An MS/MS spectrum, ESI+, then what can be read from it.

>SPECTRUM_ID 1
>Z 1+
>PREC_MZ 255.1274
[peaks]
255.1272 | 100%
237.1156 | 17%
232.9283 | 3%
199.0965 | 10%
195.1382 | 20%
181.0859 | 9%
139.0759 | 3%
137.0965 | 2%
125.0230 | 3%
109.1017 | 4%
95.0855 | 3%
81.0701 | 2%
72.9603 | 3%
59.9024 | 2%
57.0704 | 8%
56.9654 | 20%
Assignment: Precursor loses H2O to 237.1156. Low-mass fragments fit 137.0965 C9H13O+, 109.1017 C8H13+, 95.0855 C7H11+, 81.0701 C6H9+, 57.0704 C4H9+. Formula: undetermined. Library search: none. Observed at 5.0 min.

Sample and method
Species: Pseudomonas psychrophila
MS platform: Q Exactive
Preparation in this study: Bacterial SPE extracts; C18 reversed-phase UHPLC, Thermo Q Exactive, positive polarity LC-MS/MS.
Method: C18 RP, positive, Q Exactive
Dataset: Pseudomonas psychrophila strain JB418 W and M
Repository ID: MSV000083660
